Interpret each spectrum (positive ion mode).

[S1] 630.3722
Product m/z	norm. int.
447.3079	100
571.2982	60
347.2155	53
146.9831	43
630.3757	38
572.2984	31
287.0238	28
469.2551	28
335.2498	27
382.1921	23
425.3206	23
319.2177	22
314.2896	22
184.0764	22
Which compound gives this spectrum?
Tentatively the lipid PC 22:1;O (C30H58NO9P, [M+Na]+). This ion alone may not settle the call. Confidence 0.65. Retention time: 7.9 min.
Fragment ions: 571.2982 = C27H49NaO9P+ (loss of C3H9N); 572.2984 = C26H48NNaO9P+ (loss of C4H10); 630.3757 = C30H58NNaO9P+ (precursor)

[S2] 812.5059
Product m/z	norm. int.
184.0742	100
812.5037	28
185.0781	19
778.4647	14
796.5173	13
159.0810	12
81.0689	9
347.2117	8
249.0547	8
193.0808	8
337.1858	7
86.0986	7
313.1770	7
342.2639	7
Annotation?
Best ion formula, uncertain: C43H75NO11P+. Confidence 0.54. Retention time: 8.1 min.
Fragment ions: 81.0689 = C6H9+; 159.0810 = C11H11O+; 249.0547 = C16H9O3+; 313.1770 = C13H30O6P+; 337.1858 = C15H29O8+; 342.2639 = C19H36NO4+; 778.4647 = C42H69NO10P+ (loss of CH6O); 812.5037 = C43H75NO11P+ (precursor)

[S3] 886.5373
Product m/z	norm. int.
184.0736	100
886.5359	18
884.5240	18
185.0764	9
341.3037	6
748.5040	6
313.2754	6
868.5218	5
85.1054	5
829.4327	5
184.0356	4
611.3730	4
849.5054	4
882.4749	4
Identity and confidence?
Best ion formula, uncertain: C46H81NO13P+. This scan alone may not settle the call. Confidence 0.71. Retention time: 8.2 min.
Fragment ions: 313.2754 = C19H37O3+; 341.3037 = C21H41O3+; 611.3730 = C33H56O8P+; 886.5359 = C46H81NO13P+ (precursor)

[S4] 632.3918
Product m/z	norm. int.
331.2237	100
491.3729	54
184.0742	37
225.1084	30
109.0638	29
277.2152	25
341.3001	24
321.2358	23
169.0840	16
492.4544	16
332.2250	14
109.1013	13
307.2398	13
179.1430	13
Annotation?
Neutral losses: C2H8NO4P to 491.3729. Fragments with one fitting formula: 109.1013 C8H13+. Formula: undetermined. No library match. Retention time: 8.2 min.

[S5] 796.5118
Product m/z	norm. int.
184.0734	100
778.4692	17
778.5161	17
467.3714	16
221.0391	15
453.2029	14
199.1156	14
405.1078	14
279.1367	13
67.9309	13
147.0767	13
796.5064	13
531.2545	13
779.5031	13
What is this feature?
Best ion formula, uncertain: C43H75NO10P+. Likely class: Glycerophospholipids. Confidence 0.57. Retention time: 8.3 min.
Fragment ions: 405.1078 = C20H22O7P+; 453.2029 = C23H34O7P+; 467.3714 = C28H51O5+; 796.5064 = C43H75NO10P+ (precursor)

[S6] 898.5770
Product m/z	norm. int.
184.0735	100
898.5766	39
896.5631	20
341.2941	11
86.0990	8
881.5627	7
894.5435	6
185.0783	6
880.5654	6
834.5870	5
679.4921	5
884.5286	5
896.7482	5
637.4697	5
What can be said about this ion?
Best ion formula, uncertain: C48H85NO12P+. Likely class: Glycerophospholipids. Confidence 0.78. Retention time: 8.3 min.
Candidates for C48H84NO12P [M+H]+, with the chance of each: CCCCCc1oc(CCCCCCCCC(=O)OCC(COP(=O)([O-])OCC[N+](C)(C)C)OC(=O)CCCC=CCC2C(O)CC(O)C2C=CC(O)CCCCC)c(C)c1C, p=5%; not listed, p=95%
Fragment ions: 637.4697 = C37H65O8+; 679.4921 = C36H72O9P+; 880.5654 = C48H83NO11P+ (loss of H2O); 898.5766 = C48H85NO12P+ (precursor)

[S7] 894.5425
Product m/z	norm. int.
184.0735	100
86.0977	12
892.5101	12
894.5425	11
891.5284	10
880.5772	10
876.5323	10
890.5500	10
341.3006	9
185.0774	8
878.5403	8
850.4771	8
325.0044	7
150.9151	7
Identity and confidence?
Best ion formula, uncertain: C46H82NNaO12P+. This ion alone may not settle the call. Confidence 0.57. Retention time: 8.4 min.
Fragment ions: 876.5323 = C46H80NNaO11P+ (loss of H2O); 894.5425 = C46H82NNaO12P+ (precursor)

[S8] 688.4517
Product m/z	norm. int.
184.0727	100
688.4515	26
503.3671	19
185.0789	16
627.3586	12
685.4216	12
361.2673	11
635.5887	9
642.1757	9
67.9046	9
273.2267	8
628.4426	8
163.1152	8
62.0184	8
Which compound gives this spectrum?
Tentatively the lipid PS O-30:3 (C36H66NO9P, [M+H]+). Confidence 0.64. Retention time: 8.4 min.

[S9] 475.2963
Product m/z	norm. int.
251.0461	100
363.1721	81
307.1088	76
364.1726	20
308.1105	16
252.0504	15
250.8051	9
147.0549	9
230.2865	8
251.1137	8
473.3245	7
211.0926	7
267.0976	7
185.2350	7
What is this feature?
C28H44O4P+; most likely C28H43O4P as [M+H]+. No structure assigned. This scan alone may not settle the call. Confidence 0.73. Retention time: 8.7 min.
Candidates for C28H43O4P [M+H]+, with the chance of each: CC(C)(C)CC(C)(C)c1ccc(OP(=O)(O)Oc2ccc(C(C)(C)CC(C)(C)C)cc2)cc1, p=31%; bis(2,4-ditert-butylphenyl) hydrogen phosphate, CC(C)(C)c1ccc(OP(=O)(O)Oc2ccc(C(C)(C)C)cc2C(C)(C)C)c(C(C)(C)C)c1, p=9%; bis(4-octylphenyl) hydrogen phosphate, CCCCCCCCc1ccc(OP(=O)(O)Oc2ccc(CCCCCCCC)cc2)cc1, p=4%; CC(C)(C)CC(C)(C)c1ccccc1OP(=O)(O)Oc1ccccc1C(C)(C)CC(C)(C)C, p=3%; not listed, p=53%
Fragment ions: 251.0461 = C12H12O4P+; 307.1088 = C16H20O4P+ (loss of C12H24); 363.1721 = C20H28O4P+ (loss of C8H16)

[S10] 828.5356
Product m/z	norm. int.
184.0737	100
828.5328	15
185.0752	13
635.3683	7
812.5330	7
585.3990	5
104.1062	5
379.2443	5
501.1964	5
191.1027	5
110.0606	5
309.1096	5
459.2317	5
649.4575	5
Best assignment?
C44H79NO11P+; most likely C44H78NO11P as [M+H]+. No structure assigned. Likely class: Glycerophospholipids. Confidence 0.74. Retention time: 8.8 min.
Candidates for C44H78NO11P [M+H]+, with the chance of each: CCCCCC=CCC1C(=CC2OC2CCCC(=O)OC(COC(=O)CCCCCCCCCCCCCCC)COP(=O)([O-])OCC[N+](C)(C)C)C(=O)CC1O, p=38%; CCC=CCC(O)C=CC1C2CC(OO2)C1CC=CCCCC(=O)OC(COC(=O)CCCCCCCCCCCCCCC)COP(=O)([O-])OCC[N+](C)(C)C, p=3%; not listed, p=59%
Fragment ions: 104.1062 = C5H14NO+; 110.0606 = C6H8NO+; 309.1096 = C12H22O7P+; 379.2443 = C29H31+; 649.4575 = C38H66O6P+ (loss of C6H13NO5); 828.5328 = C44H79NO11P+ (precursor)

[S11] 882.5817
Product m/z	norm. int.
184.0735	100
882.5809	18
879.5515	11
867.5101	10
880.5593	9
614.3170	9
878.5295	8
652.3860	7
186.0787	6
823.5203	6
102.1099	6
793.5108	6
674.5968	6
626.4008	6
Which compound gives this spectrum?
Best ion formula, uncertain: C48H85NO11P+. This scan alone may not settle the call. Confidence 0.87. Retention time: 8.8 min.
Fragment ions: 626.4008 = C30H61NO10P+; 652.3860 = C31H59NO11P+; 882.5809 = C48H85NO11P+ (precursor)

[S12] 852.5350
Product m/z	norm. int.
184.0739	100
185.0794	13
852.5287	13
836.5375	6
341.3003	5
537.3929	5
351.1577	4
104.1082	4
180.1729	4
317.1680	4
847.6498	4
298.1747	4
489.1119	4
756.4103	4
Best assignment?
Tentatively the lipid PC 38:7;O3 (C46H78NO11P, [M+H]+). This scan alone may not settle the call. Confidence 0.53. Retention time: 9.0 min.

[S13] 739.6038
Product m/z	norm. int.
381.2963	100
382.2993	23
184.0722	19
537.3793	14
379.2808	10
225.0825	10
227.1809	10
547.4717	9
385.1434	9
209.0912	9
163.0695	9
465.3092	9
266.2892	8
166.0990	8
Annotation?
Composition C42H84NaO8+; not identified further. This scan alone may not settle the call. Confidence 0.94. Retention time: 9.3 min.
Fragment ions: 379.2808 = C21H40NaO4+; 381.2963 = C21H42NaO4+; 547.4717 = C33H64NaO4+ (loss of C9H20O4)

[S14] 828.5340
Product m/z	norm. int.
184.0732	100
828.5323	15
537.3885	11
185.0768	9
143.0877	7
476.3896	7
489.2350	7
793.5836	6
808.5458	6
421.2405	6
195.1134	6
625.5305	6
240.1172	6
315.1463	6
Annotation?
Tentatively the lipid PC 36:5;O3 (C44H78NO11P, [M+H]+). This scan alone may not settle the call. Confidence 0.53. Retention time: 9.3 min.
Fragment ions: 195.1134 = C8H20O3P+; 537.3885 = C28H58O7P+; 625.5305 = C38H74O4P+; 828.5323 = C44H79NO11P+ (precursor)

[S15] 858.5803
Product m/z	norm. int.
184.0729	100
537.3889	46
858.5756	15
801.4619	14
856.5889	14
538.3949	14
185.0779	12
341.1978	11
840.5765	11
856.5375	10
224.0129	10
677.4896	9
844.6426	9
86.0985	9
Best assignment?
Best ion formula, uncertain: C46H85NO11P+. This scan alone may not settle the call. Confidence 0.81. Retention time: 9.4 min.
Fragment ions: 537.3889 = C28H58O7P+; 677.4896 = C40H70O6P+ (loss of C6H15NO5); 840.5765 = C46H83NO10P+ (loss of H2O); 858.5756 = C46H85NO11P+ (precursor)

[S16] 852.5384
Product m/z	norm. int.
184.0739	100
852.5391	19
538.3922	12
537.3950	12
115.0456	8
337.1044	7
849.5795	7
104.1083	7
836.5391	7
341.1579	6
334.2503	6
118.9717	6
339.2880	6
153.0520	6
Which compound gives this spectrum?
Best ion formula, uncertain: C46H79NO11P+. Likely class: Glycerophospholipids. Confidence 0.81. Retention time: 9.4 min.
Fragment ions: 334.2503 = C17H37NO3P+; 337.1044 = C13H22O8P+; 339.2880 = C21H39O3+; 341.1579 = C17H25O7+; 537.3950 = C35H53O4+; 852.5391 = C46H79NO11P+ (precursor)

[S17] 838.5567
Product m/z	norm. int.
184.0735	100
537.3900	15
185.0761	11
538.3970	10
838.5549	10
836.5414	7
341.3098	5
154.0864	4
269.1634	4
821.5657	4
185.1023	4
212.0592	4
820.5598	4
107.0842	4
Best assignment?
Probably PC 38:6;O2, C46H80NO10P, as [M+H]+. Confidence 0.74. Retention time: 9.5 min.
Fragment ions: 154.0864 = C8H12NO2+; 537.3900 = C28H58O7P+; 838.5549 = C46H81NO10P+ (precursor)

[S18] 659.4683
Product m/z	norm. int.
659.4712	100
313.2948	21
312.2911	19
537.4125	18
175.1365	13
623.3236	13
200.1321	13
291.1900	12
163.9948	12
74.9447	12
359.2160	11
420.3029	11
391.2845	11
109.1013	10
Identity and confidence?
Best ion formula, uncertain: C34H68NaO10+. This ion alone may not settle the call. Retention time: 9.6 min.

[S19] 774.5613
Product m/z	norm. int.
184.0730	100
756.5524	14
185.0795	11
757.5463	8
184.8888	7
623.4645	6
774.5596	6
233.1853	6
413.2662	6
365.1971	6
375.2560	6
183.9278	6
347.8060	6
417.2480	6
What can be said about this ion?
Probably PC 34:2;O, C42H80NO9P, as [M+H]+. Confidence 0.74. Retention time: 9.9 min.
Fragment ions: 365.1971 = C20H29O6+; 756.5524 = C42H79NO8P+ (loss of H2O); 774.5596 = C42H81NO9P+ (precursor)

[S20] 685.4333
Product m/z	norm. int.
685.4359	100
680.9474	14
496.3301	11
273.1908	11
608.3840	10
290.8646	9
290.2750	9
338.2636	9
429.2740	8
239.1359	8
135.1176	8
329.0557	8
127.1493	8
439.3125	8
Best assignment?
Best ion formula, uncertain: C42H63NaO4P+. This ion alone may not settle the call. Retention time: 10.2 min.

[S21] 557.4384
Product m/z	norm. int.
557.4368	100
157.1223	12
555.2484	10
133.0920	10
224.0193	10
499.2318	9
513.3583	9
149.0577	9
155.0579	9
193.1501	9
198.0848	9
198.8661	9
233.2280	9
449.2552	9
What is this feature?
Best ion formula, uncertain: C30H62NaO7+. This ion alone may not settle the call. Retention time: 10.2 min.

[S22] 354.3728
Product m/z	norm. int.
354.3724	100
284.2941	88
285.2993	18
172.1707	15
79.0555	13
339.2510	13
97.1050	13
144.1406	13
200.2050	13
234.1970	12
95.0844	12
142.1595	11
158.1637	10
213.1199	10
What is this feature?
C23H48NO+; most likely C23H47NO as [M+H]+. No structure assigned. Retention time: 10.4 min.

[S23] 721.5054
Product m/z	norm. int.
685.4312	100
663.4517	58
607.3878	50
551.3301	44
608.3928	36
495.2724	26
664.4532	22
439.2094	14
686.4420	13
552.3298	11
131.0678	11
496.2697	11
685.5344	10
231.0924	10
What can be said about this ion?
Best ion formula, uncertain: C44H70N2O4P+. This ion alone may not settle the call. Retention time: 10.4 min.

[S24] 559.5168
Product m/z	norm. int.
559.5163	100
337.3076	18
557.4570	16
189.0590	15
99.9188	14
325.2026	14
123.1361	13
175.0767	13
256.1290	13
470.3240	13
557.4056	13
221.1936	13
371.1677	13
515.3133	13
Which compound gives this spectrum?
Best ion formula, uncertain: C34H68N2NaO2+. This ion alone may not settle the call. Retention time: 10.8 min.

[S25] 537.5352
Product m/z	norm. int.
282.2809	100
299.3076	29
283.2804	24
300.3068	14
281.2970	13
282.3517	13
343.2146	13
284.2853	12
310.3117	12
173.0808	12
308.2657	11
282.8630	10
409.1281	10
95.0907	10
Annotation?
Best ion formula, uncertain: C34H69N2O2+. Retention time: 10.8 min.

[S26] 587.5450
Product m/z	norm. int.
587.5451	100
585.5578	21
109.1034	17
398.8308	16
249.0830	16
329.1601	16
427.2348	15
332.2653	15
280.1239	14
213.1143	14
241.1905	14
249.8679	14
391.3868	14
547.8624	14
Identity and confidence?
Best ion formula, uncertain: C36H72N2NaO2+. This ion alone may not settle the call. Much of the strong signal is not assigned to this ion. Retention time: 11.0 min.

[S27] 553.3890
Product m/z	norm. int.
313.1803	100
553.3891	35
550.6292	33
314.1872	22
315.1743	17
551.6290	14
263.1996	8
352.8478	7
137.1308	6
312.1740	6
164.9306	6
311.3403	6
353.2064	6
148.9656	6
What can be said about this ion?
[M+Na]+ of C33H54O5; a weak lead is vitamin e succinate, Cc1c(C)c2c(c(C)c1OC(=O)CCC(=O)O)CCC(C)(CCCC(C)CCCC(C)CCCC(C)C)O2 or something close to it. This scan alone may not settle the call. Confidence 0.53. Retention time: 11.1 min.
Candidates for C33H54O5 [M+Na]+, with the chance of each: vitamin e succinate, Cc1c(C)c2c(c(C)c1OC(=O)CCC(=O)O)CCC(C)(CCCC(C)CCCC(C)CCCC(C)C)O2, p=53%; CC(=O)Oc1c(C)c(C)c2c(c1C)CC(OC(C)=O)C(C)(CCCC(C)CCCC(C)CCCC(C)C)O2, p=3%; not listed, p=44%
Fragment ions: 313.1803 = C20H25O3+; 553.3891 = C33H54NaO5+ (precursor)

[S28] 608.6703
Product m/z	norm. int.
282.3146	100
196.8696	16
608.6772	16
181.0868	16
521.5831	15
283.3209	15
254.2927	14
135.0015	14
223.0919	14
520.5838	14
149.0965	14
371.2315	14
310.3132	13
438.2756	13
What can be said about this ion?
Best ion formula, uncertain: C41H86NO+. Much of the strong signal is not assigned to this ion. Retention time: 11.5 min.

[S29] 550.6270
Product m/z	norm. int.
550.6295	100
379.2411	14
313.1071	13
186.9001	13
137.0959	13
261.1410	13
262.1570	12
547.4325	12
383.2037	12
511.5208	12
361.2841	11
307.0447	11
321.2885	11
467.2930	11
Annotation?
Best ion formula, uncertain: C38H80N+. This scan alone may not settle the call. Much of the strong signal is not assigned to this ion. Retention time: 11.6 min.

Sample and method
Source: Mus musculus
Instrument: maXis
Preparation in this study: Tissue and swab extracts in ethanol-water (9:1) or methanol-water (1:1) with sulfa drug internal standards; reverse phase C18 LC-MS, ESI positive, maXis impact HD QTOF.
Run details: method: extraction ethanol-water (9:1); C18 positive ESI; sex: female; genotype: germ free; health: healthy; extract: ethanol-water (9:1)
Project: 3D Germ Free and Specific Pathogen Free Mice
Keywords: mouse
Repository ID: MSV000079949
